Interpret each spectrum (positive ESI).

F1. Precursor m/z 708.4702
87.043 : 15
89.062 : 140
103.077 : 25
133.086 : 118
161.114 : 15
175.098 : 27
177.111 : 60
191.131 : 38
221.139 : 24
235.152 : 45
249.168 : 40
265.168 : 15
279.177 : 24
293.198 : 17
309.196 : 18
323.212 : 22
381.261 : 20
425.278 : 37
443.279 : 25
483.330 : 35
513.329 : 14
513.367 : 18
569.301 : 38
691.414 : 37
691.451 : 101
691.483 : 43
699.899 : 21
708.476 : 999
Mass differences fit NH3 to 691.451. By mass alone: 87.043 C4H7O2+. No formula scored well. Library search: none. It comes off at 3.7 min.

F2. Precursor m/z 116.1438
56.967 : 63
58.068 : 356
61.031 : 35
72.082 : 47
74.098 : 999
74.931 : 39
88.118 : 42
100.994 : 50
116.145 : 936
Mass differences fit C3H6 to 74.098. Ion C7H18N+, likely [M+H]+ of C7H17N; structure open. Likely class: Organonitrogen compounds. It comes off at 3.7 min.
Structure candidates, most likely first: CCCN(CC)CC as [M+H]+ 19% | ethyl-dimethyl-propylazanium, CCC[N+](C)(C)CC as [M]+ 4% | methanidyl(dipropyl)azanium, [CH2-][NH+](CCC)CCC as [M+H]+ 4% | something else 73%

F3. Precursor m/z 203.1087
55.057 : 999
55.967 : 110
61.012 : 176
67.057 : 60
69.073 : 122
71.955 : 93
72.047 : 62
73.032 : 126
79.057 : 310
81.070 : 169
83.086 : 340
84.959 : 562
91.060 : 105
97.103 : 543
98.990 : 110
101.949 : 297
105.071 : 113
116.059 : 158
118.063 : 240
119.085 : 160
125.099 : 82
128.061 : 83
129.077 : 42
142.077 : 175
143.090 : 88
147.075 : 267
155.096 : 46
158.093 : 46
Best ion formula, uncertain: C10H19O2S+. The call may need more than this one scan. Some main peaks are unassigned, so the spectrum may be mixed. It comes off at 3.7 min.

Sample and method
Organism or sample type: Homo sapiens
Mass spectrometer: Q-Tof Premier
Study design: Serum metabolomics of human samples analysed by LC-MS on a Q-Tof Premier.
This injection: method: Q-Tof Premier; material: serum
Dataset: serum metabolomics
Repository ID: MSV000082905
